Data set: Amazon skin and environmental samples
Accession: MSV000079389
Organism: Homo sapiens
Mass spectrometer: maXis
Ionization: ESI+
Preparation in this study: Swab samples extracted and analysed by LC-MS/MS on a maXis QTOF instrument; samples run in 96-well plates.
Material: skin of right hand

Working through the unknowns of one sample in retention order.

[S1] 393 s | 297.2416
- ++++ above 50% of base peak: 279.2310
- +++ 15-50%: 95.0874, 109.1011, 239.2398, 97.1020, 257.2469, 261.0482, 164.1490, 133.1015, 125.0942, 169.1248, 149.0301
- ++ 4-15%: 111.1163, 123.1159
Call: Ion formula probably C18H33O3+.
Fragment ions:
279.2310: C18H31O2+ (H2O lost)
133.1015: C10H13+
123.1159: C9H15+
111.1163: C8H15+
109.1011: C8H13+
97.1020: C7H13+

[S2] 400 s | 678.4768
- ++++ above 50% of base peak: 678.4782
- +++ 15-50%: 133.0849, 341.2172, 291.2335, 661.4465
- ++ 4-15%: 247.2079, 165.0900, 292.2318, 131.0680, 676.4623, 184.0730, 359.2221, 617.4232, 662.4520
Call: Ion formula probably C35H68NO11+.

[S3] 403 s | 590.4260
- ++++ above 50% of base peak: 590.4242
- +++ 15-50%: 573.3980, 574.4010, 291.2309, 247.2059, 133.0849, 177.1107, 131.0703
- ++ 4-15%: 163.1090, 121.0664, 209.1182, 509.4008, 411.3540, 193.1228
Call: Ion formula probably C31H60NO9+.

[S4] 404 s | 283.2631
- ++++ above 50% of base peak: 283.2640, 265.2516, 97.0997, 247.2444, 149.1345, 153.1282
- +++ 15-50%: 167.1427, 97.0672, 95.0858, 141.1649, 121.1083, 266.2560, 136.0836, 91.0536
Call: Composition C18H35O2+; not identified further. Some main peaks are unassigned, so the spectrum may be mixed.

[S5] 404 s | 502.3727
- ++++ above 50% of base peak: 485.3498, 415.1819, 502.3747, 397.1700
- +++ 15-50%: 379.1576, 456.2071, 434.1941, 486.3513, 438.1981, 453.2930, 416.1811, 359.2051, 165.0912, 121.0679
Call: Ion formula probably C27H52NO7+. A better scan would help confirm this. Some main peaks are unassigned, so the spectrum may be mixed.

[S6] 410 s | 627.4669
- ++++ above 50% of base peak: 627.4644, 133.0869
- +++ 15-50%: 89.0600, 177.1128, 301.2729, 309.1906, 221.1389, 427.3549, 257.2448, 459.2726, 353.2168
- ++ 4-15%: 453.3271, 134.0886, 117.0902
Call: Tentatively CCCCCCCCCCCCOCCOCCOCCOCCOCCOCCOCCOCCOCCOCCO or a related isomer (C32H66O11, [M+H]+).
Candidates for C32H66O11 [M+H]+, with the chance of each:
CCCCCCCCCCCCOCCOCCOCCOCCOCCOCCOCCOCCOCCOCCO (54%)
something else (46%)
Fragment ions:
627.4644: precursor
353.2168: C16H33O8+
309.1906: C14H29O7+
301.2729: C18H37O3+
221.1389: C10H21O5+
177.1128: C8H17O4+
133.0869: C6H13O3+
117.0902: C6H13O2+
89.0600: C4H9O2+

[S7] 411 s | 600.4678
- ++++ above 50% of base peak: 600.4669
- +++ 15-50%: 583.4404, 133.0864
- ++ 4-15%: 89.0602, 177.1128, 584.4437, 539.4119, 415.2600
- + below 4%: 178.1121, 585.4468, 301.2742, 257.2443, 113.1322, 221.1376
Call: Likely Polidocanol, CCCCCCCCCCCCOCCOCCOCCOCCOCCOCCOCCOCCOCCO or a close isomer (C30H62O10, [M+NH4]+).
Candidates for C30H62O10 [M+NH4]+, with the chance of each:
Polidocanol, CCCCCCCCCCCCOCCOCCOCCOCCOCCOCCOCCOCCOCCO (37%)
something else (63%)
Fragment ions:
600.4669: precursor
583.4404: C30H63O10+ (NH3 lost)
539.4119: C28H59O9+ (C2H7NO lost)
301.2742: C18H37O3+
221.1376: C10H21O5+
177.1128: C8H17O4+
133.0864: C6H13O3+
113.1322: C8H17+
89.0602: C4H9O2+

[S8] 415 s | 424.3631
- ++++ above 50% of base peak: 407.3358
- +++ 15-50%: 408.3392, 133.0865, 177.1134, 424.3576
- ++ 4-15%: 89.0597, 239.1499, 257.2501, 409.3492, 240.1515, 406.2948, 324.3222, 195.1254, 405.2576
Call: Ion formula probably C22H50NO6+. This ion alone may not settle the call.
Fragment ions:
407.3358: C22H47O6+ (NH3 lost)
239.1499: C10H23O6+

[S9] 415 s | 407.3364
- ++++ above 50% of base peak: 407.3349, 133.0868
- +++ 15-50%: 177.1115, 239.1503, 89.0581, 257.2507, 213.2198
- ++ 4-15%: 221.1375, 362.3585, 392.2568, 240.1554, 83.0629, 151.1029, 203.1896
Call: Tentatively Laureth-5, CCCCCCCCCCCCOCCOCCOCCOCCOCCO or a related isomer (C22H46O6, [M+H]+). Class: Organooxygen compounds.
Candidates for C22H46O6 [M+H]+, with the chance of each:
Laureth-5, CCCCCCCCCCCCOCCOCCOCCOCCOCCO (40%)
CCCCCCCC(C)CCCOCCOCCOCCOCCOCCO (5%)
CCCCC(C)CCCCCCOCCOCCOCCOCCOCCO (5%)
CCCCCCC(C)CCCCOCCOCCOCCOCCOCCO (4%)
CCCC(C)CCCCCCCOCCOCCOCCOCCOCCO (4%)
something else (42%)
Fragment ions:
407.3349: precursor
239.1503: C10H23O6+

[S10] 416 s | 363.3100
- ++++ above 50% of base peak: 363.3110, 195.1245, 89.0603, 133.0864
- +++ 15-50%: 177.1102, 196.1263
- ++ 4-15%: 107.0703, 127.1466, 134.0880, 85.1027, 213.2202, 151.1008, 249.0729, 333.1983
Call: Composition C20H43O5+; not identified further. A better scan would help confirm this.

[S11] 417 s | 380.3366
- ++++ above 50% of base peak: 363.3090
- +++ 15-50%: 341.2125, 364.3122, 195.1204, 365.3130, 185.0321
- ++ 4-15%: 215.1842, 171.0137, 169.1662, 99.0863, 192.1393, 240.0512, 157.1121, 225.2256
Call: Likely 3,6,9,12-Tetraoxatetracosan-1-ol, CCCCCCCCCCCCOCCOCCOCCOCCO or a close isomer (C20H42O5, [M+NH4]+). Some main peaks are unassigned, so the spectrum may be mixed.

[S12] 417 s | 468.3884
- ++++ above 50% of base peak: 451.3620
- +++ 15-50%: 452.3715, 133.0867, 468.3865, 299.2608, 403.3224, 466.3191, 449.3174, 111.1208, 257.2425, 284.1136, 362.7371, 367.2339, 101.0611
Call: Ion formula probably C24H54NO7+. A better scan would help confirm this. Some main peaks are unassigned, so the spectrum may be mixed.

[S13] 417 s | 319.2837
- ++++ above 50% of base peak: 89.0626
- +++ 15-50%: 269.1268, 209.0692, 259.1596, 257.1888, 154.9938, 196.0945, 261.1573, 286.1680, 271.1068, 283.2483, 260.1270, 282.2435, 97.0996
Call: Composition C18H39O4+; not identified further. A better scan would help confirm this. Some main peaks are unassigned, so the spectrum may be mixed.

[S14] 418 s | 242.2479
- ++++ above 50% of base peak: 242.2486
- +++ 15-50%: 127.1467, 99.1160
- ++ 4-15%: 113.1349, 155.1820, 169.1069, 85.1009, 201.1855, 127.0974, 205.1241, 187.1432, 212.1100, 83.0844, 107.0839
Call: Ion formula probably C15H32NO+.

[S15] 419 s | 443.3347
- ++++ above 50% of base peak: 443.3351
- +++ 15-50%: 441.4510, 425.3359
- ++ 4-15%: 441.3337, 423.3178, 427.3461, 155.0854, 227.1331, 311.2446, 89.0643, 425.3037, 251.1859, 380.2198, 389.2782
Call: Ion formula probably C23H48NaO6+. This ion alone may not settle the call.

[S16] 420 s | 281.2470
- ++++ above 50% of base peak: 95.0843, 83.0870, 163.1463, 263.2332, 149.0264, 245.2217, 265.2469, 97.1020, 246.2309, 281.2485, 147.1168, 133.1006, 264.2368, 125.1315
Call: Composition C18H33O2+; not identified further. Some main peaks are unassigned, so the spectrum may be mixed.

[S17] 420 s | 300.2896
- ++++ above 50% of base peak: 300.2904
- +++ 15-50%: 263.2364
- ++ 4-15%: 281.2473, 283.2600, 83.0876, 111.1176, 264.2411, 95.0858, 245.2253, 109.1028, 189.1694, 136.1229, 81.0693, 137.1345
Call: Composition C18H38NO2+; not identified further.

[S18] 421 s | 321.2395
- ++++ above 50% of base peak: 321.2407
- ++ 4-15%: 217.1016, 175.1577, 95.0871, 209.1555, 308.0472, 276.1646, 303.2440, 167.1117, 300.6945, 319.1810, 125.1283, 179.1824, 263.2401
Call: Composition C18H34NaO3+; not identified further. This ion alone may not settle the call.

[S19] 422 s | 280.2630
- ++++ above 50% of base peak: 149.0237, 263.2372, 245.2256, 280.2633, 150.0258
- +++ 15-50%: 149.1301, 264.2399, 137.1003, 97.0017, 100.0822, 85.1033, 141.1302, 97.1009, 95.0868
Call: Ion formula probably C18H34NO+. Some main peaks are unassigned, so the spectrum may be mixed.

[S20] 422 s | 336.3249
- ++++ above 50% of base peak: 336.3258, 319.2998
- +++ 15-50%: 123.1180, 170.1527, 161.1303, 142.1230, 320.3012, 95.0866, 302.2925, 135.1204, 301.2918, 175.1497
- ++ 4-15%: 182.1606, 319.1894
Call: Composition C22H42NO+; not identified further. A better scan would help confirm this.

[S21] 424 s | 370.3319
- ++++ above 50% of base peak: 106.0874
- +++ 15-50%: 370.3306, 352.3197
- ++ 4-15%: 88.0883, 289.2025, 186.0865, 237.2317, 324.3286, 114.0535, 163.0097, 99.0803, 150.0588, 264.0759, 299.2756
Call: Composition C22H44NO3+; not identified further. A better scan would help confirm this.

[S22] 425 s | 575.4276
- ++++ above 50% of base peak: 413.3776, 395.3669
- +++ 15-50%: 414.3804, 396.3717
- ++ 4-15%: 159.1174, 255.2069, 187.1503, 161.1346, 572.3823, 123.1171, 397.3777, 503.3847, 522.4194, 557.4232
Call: Ion formula probably C35H59O6+. A better scan would help confirm this.
Fragment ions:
557.4232: C35H57O5+ (H2O lost)
413.3776: C29H49O+
395.3669: C29H47+
159.1174: C12H15+
123.1171: C9H15+

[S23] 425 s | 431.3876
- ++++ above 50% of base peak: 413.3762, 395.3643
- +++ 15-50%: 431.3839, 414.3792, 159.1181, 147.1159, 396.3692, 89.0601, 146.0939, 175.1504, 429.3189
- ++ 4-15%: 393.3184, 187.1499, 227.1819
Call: Composition C29H51O2+; not identified further.

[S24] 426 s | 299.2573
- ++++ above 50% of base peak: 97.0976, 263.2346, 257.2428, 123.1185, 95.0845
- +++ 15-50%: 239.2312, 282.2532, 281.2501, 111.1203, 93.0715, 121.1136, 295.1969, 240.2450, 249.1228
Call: Composition C18H35O3+; not identified further. A better scan would help confirm this. Some main peaks are unassigned, so the spectrum may be mixed.

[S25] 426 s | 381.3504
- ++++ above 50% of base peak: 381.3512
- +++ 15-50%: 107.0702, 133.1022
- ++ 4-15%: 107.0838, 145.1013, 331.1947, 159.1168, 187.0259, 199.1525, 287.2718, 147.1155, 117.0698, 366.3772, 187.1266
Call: Ion formula probably C28H45+. A better scan would help confirm this.

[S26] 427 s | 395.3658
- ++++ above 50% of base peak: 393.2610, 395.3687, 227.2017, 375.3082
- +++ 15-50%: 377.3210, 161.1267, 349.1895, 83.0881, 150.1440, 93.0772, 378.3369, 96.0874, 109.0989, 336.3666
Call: Ion formula probably C29H47+. A better scan would help confirm this. Some main peaks are unassigned, so the spectrum may be mixed.

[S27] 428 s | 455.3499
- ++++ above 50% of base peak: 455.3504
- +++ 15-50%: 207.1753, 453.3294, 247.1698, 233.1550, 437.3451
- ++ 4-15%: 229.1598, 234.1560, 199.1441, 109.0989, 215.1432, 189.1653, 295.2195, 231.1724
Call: Composition C30H47O3+; not identified further. A better scan would help confirm this.

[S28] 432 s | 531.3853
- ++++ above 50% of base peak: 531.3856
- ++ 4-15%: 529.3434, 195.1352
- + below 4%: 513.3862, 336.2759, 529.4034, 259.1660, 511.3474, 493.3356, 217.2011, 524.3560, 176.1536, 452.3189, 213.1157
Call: Ion formula probably C27H56NaO8+. This ion alone may not settle the call.

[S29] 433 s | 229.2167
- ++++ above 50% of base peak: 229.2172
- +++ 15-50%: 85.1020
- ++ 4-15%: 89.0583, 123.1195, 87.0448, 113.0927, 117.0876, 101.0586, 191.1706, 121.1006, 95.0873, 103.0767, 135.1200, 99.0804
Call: Likely formula C14H28O2 ([M+H]+, ion C14H29O2+).
